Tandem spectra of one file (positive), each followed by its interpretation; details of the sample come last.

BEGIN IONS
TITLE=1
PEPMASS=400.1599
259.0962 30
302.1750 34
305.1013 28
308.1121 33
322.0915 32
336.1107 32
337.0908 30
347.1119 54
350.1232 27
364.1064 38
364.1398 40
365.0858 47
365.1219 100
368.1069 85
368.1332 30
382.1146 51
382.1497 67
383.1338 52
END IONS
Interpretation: The ion is C18H26NO9+. Estimated probability 0.97. tR 556 s.
Peak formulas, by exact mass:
259.0962: C15H15O4+ (C3H11NO5 lost)
305.1013: C16H17O6+ (C2H9NO3 lost)
308.1121: C15H18NO6+ (C3H8O3 lost)
322.0915: C15H16NO7+ (C3H10O2 lost)
347.1119: C18H19O7+ (2 H2O + NH3 lost)
350.1232: C17H20NO7+ (CH6O2 lost)
364.1398: C18H22NO7+ (2 H2O lost)
368.1332: C17H22NO8+ (CH4O lost)
382.1497: C18H24NO8+ (H2O lost)
383.1338: C18H23O9+ (NH3 lost)

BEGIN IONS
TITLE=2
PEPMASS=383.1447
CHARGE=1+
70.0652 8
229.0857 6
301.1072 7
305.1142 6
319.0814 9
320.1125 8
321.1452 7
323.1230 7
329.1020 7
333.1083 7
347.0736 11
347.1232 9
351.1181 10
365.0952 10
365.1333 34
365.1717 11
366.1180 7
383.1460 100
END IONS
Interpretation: Tentative composition C17H23N2O8+. Estimated probability 0.79. tR 440 s.
Peak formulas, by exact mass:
70.0652: C4H8N+
229.0857: C14H13O3+ (C3H10N2O5 lost)
305.1142: C15H17N2O5+ (C2H6O3 lost)
319.0814: C16H15O7+ (CH8N2O lost)
320.1125: C16H18NO6+ (CH5NO2 lost)
321.1452: C16H21N2O5+ (CH2O3 lost)
323.1230: C15H19N2O6+ (C2H4O2 lost)
333.1083: C16H17N2O6+ (CH6O2 lost)
347.1232: C17H19N2O6+ (2 H2O lost)
351.1181: C16H19N2O7+ (CH4O lost)
366.1180: C17H20NO8+ (NH3 lost)
383.1460: C17H23N2O8+ precursor

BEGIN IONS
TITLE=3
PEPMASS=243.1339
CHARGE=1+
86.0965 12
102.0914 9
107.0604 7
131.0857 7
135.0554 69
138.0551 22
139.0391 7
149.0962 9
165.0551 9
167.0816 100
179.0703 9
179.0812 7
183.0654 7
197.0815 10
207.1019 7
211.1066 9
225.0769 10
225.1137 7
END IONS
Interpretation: Formula candidates: C11H19N2O4+ (score 0.73, explains 72%). The first would be C11H18N2O4 as [M+H]+. If C11H19N2O4+: peaks explained: 197.0815 C10H13O4+, 183.0654 C9H11O4+, 179.0812 C9H11N2O2+, 179.0703 C10H11O3+, 167.0816 C8H11N2O2+, 165.0551 C9H9O3+, 149.0962 C10H13O+, 139.0391 C7H7O3+, 138.0551 C7H8NO2+, 131.0857 C10H11+, 107.0604 C6H7N2+, 102.0914 C5H12NO+, 86.0965 C5H12N+. tR 466 s.

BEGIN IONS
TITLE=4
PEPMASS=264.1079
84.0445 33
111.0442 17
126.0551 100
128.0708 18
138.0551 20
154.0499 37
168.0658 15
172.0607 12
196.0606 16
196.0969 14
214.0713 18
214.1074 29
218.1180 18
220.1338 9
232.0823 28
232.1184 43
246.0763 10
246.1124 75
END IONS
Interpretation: Ion C10H18NO7+, likely [M+H]+ of C10H17NO7; structure open. Estimated probability 0.83. tR 417 s.
Peak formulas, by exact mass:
84.0445: C4H6NO+ (C6H12O6 lost)
111.0442: C6H7O2+ (C4H11NO5 lost)
126.0551: C6H8NO2+ (C4H10O5 lost)
128.0708: C6H10NO2+ (C4H8O5 lost)
138.0551: C7H8NO2+ (C3H10O5 lost)
154.0499: C7H8NO3+ (C3H10O4 lost)
168.0658: C8H10NO3+ (C2H8O4 lost)
172.0607: C7H10NO4+ (C3H8O3 lost)
196.0606: C9H10NO4+ (CH8O3 lost)
214.0713: C9H12NO5+ (CH6O2 lost)
232.0823: C9H14NO6+ (CH4O lost)

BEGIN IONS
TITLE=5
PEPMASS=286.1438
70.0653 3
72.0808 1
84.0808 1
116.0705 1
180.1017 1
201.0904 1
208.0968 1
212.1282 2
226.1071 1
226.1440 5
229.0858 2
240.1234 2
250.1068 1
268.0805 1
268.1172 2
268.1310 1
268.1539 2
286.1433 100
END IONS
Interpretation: Ion C17H20NO3+, likely [M+H]+ of C17H19NO3; structure open. tR 408 s.

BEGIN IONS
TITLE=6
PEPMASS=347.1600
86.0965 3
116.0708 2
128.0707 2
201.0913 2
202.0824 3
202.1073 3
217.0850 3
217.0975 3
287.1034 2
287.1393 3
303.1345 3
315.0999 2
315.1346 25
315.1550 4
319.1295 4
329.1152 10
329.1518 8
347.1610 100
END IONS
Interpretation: Ion C18H23N2O5+, likely [M+H]+ of C18H22N2O5; structure open. Estimated probability 0.80. tR 470 s.
Peak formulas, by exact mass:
86.0965: C5H12N+
116.0708: C5H10NO2+
128.0707: C6H10NO2+
201.0913: C13H13O2+ (C5H10N2O3 lost)
202.1073: C9H16NO4+ (C9H7NO lost)
217.0975: C12H13N2O2+ (C6H10O3 lost)
287.1034: C15H15N2O4+ (C3H8O lost)
287.1393: C16H19N2O3+ (C2H4O2 lost)
303.1345: C16H19N2O4+ (C2H4O lost)
315.1346: C17H19N2O4+ (CH4O lost)
319.1295: C16H19N2O5+ (C2H4 lost)
347.1610: C18H23N2O5+ precursor

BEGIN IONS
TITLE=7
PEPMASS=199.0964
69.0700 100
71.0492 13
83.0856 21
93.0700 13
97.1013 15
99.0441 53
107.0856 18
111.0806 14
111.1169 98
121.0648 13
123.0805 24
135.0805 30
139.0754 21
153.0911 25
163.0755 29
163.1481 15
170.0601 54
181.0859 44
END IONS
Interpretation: Neutral losses: H2O to 181.0859, 2 H2O to 163.0755, CH2O2 to 153.0911, CH2O2 + H2O to 135.0805. By mass alone: 153.0911 C9H13O2+, 139.0754 C8H11O2+, 135.0805 C9H11O+, 123.0805 C8H11O+, 121.0648 C8H9O+, 111.1169 C8H15+, 111.0806 C7H11O+, 107.0856 C8H11+, 99.0441 C5H7O2+, 97.1013 C7H13+, 93.0700 C7H9+, 83.0856 C6H11+, 71.0492 C4H7O+, 69.0700 C5H9+. tR 503 s.

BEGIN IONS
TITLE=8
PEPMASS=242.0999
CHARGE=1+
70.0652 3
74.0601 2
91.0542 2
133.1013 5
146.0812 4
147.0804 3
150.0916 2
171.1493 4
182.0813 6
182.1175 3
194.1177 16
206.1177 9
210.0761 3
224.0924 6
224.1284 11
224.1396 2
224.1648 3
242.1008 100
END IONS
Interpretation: The ion is C9H17NNaO5+. This ion alone may not settle the call. tR 406 s.

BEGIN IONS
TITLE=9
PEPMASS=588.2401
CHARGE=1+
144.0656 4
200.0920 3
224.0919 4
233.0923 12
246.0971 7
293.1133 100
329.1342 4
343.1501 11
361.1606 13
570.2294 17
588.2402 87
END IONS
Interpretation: Neutral losses: H2O to 570.2294. Formula candidates: C25H38N3O13+ (score 0.33, explains 100%). tR 403 s.

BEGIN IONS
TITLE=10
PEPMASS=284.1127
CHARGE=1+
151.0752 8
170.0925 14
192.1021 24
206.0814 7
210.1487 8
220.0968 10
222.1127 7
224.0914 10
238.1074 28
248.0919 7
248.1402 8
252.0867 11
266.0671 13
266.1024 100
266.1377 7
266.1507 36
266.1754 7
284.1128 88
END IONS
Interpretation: Ion C13H18NO6+, likely [M+H]+ of C13H17NO6; structure open. Estimated probability 0.85. tR 493 s.
Peak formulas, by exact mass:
151.0752: C9H11O2+ (C4H7NO4 lost)
192.1021: C11H14NO2+ (C2H4O4 lost)
206.0814: C11H12NO3+ (C2H6O3 lost)
220.0968: C12H14NO3+ (CH2O2 + H2O lost)
222.1127: C12H16NO3+ (CH2O3 lost)
224.0914: C11H14NO4+ (C2H4O2 lost)
238.1074: C12H16NO4+ (CH2O2 lost)
248.0919: C13H14NO4+ (2 H2O lost)
252.0867: C12H14NO5+ (CH4O lost)
266.1024: C13H16NO5+ (H2O lost)
284.1128: C13H18NO6+ precursor

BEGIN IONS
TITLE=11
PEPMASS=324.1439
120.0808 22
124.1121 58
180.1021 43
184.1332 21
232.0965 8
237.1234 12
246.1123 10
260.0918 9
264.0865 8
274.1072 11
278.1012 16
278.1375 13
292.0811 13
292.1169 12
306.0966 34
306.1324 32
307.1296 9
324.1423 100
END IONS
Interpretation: Ion C16H22NO6+, likely [M+H]+ of C16H21NO6; structure open. Estimated probability 0.85. tR 554 s.
Peak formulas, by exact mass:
120.0808: C8H10N+
124.1121: C8H14N+
180.1021: C10H14NO2+ (C6H8O4 lost)
184.1332: C10H18NO2+ (C6H4O4 lost)
232.0965: C13H14NO3+ (C3H8O3 lost)
246.1123: C14H16NO3+ (C2H6O3 lost)
260.0918: C14H14NO4+ (C2H8O2 lost)
264.0865: C13H14NO5+ (C3H8O lost)
274.1072: C15H16NO4+ (CH6O2 lost)
324.1423: C16H22NO6+ precursor

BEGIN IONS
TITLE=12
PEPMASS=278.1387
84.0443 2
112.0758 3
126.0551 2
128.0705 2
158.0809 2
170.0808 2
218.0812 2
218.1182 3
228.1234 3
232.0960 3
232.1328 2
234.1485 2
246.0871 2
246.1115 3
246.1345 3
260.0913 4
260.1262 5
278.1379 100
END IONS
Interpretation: Ion C15H20NO4+, likely [M+H]+ of C15H19NO4; structure open. Estimated probability 0.76. tR 461 s.
Peak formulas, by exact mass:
84.0443: C4H6NO+ (C11H14O3 lost)
112.0758: C6H10NO+ (C9H10O3 lost)
126.0551: C6H8NO2+ (C9H12O2 lost)
128.0705: C6H10NO2+ (C9H10O2 lost)
158.0809: C7H12NO3+ (C8H8O lost)
170.0808: C8H12NO3+ (C7H8O lost)
218.0812: C12H12NO3+ (C3H8O lost)
218.1182: C13H16NO2+ (C2H4O2 lost)
228.1234: C11H18NO4+ (C4H2 lost)
232.0960: C13H14NO3+ (C2H6O lost)
232.1328: C14H18NO2+ (CH2O2 lost)
234.1485: C14H20NO2+ (CO2 lost)
278.1379: C15H20NO4+ precursor

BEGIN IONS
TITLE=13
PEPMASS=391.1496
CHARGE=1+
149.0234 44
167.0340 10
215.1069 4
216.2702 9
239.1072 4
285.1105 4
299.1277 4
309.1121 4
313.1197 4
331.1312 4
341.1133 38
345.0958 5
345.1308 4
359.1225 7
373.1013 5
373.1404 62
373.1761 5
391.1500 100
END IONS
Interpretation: Tentative composition C19H23N2O7+. This ion alone may not settle the call. Estimated probability 0.53. tR 526 s.
Peak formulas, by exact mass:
149.0234: C8H5O3+
167.0340: C8H7O4+
215.1069: C14H15O2+ (C5H8N2O5 lost)
239.1072: C16H15O2+ (C3H8N2O5 lost)
299.1277: C18H19O4+ (CH4N2O3 lost)
341.1133: C18H17N2O5+ (CH6O2 lost)
373.1404: C19H21N2O6+ (H2O lost)
391.1500: C19H23N2O7+ precursor

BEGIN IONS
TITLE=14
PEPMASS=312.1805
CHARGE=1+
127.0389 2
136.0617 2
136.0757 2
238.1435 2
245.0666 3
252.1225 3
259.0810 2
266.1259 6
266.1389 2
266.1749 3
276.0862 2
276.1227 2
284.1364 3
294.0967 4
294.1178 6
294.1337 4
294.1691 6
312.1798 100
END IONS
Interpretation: Neutral losses: H2O to 294.1691, CH2O2 to 266.1749, C2H6O to 266.1389. By mass alone: 136.0757 C8H10NO+, 136.0617 C5H6N5+, 127.0389 C6H7O3+. tR 418 s.

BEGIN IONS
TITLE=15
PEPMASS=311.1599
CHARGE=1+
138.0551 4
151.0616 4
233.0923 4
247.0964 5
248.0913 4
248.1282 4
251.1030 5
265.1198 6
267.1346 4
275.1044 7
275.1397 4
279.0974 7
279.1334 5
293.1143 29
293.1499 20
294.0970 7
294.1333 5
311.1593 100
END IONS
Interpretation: The ion is C15H23N2O5+. This ion alone may not settle the call. Estimated probability 0.98. tR 454 s.
Peak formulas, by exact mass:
138.0551: C7H8NO2+ (C8H15NO3 lost)
233.0923: C12H13N2O3+ (C3H10O2 lost)
247.0964: C14H15O4+ (CH8N2O lost)
248.0913: C13H14NO4+ (C2H9NO lost)
248.1282: C14H18NO3+ (CH5NO2 lost)
251.1030: C12H15N2O4+ (C3H8O lost)
267.1346: C13H19N2O4+ (C2H4O lost)
275.1397: C15H19N2O3+ (2 H2O lost)
279.1334: C14H19N2O4+ (CH4O lost)
293.1499: C15H21N2O4+ (H2O lost)
294.1333: C15H20NO5+ (NH3 lost)
311.1593: C15H23N2O5+ precursor

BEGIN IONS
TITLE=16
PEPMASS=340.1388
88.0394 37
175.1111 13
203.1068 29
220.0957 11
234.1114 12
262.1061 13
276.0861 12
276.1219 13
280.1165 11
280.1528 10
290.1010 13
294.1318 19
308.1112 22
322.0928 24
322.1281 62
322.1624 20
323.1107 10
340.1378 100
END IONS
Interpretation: The ion is C16H22NO7+. This scan alone may not settle the call. tR 555 s.

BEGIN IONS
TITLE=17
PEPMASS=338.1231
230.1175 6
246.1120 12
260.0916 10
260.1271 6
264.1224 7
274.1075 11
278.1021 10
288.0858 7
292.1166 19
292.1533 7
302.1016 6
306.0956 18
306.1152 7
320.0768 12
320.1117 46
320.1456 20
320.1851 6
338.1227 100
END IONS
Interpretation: Tentative composition C16H20NO7+. This ion alone may not settle the call. tR 547 s.

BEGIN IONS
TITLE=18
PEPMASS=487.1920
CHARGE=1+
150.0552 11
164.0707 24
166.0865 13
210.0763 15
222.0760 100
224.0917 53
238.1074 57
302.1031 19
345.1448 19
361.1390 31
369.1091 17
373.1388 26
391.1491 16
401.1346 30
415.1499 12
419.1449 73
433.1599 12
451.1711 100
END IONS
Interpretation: Neutral losses: 2 H2O to 451.1711, 3 H2O to 433.1599. Formula candidates: C21H31N2O11+ (score 0.76, explains 96%). If C21H31N2O11+: peaks explained: 451.1711 C21H27N2O9+, 433.1599 C21H25N2O8+, 419.1449 C20H23N2O8+, 415.1499 C21H23N2O7+, 401.1346 C20H21N2O7+, 391.1491 C19H23N2O7+, 373.1388 C19H21N2O6+, 369.1091 C19H17N2O6+, 361.1390 C18H21N2O6+, 345.1448 C18H21N2O5+, 238.1074 C12H16NO4+, 224.0917 C11H14NO4+, 222.0760 C11H12NO4+, 210.0763 C10H12NO4+, 166.0865 C9H12NO2+, 164.0707 C9H10NO2+, 150.0552 C8H8NO2+. tR 429 s.

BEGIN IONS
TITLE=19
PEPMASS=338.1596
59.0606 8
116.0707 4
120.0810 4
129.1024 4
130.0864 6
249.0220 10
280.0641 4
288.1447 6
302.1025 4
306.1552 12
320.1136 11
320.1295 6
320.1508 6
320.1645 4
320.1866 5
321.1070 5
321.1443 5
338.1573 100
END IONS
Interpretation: By mass alone: 130.0864 C6H12NO2+, 129.1024 C6H13N2O+, 120.0810 C8H10N+, 116.0707 C5H10NO2+, 59.0606 C2H7N2+. tR 430 s.

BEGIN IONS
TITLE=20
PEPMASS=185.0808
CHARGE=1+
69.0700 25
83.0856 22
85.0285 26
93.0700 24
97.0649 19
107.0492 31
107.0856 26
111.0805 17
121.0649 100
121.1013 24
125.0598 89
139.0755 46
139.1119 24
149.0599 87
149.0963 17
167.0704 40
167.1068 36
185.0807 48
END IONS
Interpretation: Neutral losses: 2 H2O to 149.0599, CH2O2 to 139.0755, C2H4O2 to 125.0598, CH2O2 + H2O to 121.0649. By mass alone: 167.0704 C9H11O3+, 139.0755 C8H11O2+, 125.0598 C7H9O2+, 121.0649 C8H9O+, 111.0805 C7H11O+, 107.0856 C8H11+, 107.0492 C7H7O+, 97.0649 C6H9O+, 93.0700 C7H9+, 85.0285 C4H5O2+, 83.0856 C6H11+, 69.0700 C5H9+. tR 461 s.

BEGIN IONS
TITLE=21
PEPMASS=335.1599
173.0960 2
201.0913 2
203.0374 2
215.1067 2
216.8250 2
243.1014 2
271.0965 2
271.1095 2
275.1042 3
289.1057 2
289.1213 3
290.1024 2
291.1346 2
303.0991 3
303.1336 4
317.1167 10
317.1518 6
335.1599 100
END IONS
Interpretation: The ion is C17H23N2O5+. Estimated probability 0.97. tR 492 s.
Peak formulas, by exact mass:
173.0960: C12H13O+ (C5H10N2O4 lost)
201.0913: C13H13O2+ (C4H10N2O3 lost)
215.1067: C14H15O2+ (C3H8N2O3 lost)
243.1014: C15H15O3+ (C2H8N2O2 lost)
271.0965: C16H15O4+ (CH8N2O lost)
290.1024: C15H16NO5+ (C2H7N lost)
291.1346: C15H19N2O4+ (C2H4O lost)
303.1336: C16H19N2O4+ (CH4O lost)
335.1599: C17H23N2O5+ precursor

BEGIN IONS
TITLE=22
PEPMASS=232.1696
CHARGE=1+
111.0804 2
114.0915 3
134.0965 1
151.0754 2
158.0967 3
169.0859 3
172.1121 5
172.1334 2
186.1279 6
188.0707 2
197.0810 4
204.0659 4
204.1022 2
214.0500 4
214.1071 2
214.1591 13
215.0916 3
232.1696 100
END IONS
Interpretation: Ion C15H22NO+, likely [M+H]+ of C15H21NO; structure open. Estimated probability 0.81. tR 480 s.
Peak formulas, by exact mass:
111.0804: C7H11O+ (C8H11N lost)
114.0915: C6H12NO+ (C9H10 lost)
134.0965: C9H12N+ (C6H10O lost)
158.0967: C11H12N+ (C4H10O lost)
172.1121: C12H14N+ (C3H8O lost)
186.1279: C13H16N+ (C2H6O lost)
214.1591: C15H20N+ (H2O lost)
232.1696: C15H22NO+ precursor

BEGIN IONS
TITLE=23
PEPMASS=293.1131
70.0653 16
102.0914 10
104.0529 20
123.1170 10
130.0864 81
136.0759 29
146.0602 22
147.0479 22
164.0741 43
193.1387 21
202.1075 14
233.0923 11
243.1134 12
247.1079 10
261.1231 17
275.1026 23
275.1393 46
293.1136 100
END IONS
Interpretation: The ion is C14H17N2O5+. tR 469 s.

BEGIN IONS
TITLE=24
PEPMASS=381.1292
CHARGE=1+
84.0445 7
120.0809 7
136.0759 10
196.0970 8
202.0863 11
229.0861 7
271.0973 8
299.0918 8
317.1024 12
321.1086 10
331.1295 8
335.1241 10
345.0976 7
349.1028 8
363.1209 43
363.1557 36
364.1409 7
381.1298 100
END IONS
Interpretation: Neutral losses: CH4O to 349.1028, CH2O2 to 335.1241, C2H4O2 to 321.1086. By mass alone: 136.0759 C8H10NO+, 120.0809 C8H10N+, 84.0445 C4H6NO+. tR 446 s.

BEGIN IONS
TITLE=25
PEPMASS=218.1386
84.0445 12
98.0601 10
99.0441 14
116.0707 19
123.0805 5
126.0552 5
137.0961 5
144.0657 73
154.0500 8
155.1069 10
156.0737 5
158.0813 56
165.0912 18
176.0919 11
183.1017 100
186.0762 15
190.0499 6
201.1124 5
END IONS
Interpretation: The ion is C10H20NO4+. This scan alone may not settle the call. Estimated probability 0.98. tR 497 s.
Peak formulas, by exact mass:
84.0445: C4H6NO+ (C6H14O3 lost)
98.0601: C5H8NO+ (C5H12O3 lost)
99.0441: C5H7O2+ (C5H13NO2 lost)
116.0707: C5H10NO2+ (C5H10O2 lost)
123.0805: C8H11O+ (C2H9NO3 lost)
137.0961: C9H13O+ (CH7NO3 lost)
144.0657: C6H10NO3+ (C4H10O lost)
155.1069: C9H15O2+ (CH5NO2 lost)
158.0813: C7H12NO3+ (C3H8O lost)
165.0912: C10H13O2+ (2 H2O + NH3 lost)
176.0919: C7H14NO4+ (C3H6 lost)
183.1017: C10H15O3+ (H2O + NH3 lost)
201.1124: C10H17O4+ (NH3 lost)

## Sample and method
Source given for the study: environmental samples
Study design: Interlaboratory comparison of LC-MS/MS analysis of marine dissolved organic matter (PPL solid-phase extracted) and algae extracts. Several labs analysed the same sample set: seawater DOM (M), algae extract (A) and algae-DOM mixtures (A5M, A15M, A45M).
Extract: PPL solid-phase extraction
Material: algae extract 15% in marine DOM
Method: laboratory 24
Project: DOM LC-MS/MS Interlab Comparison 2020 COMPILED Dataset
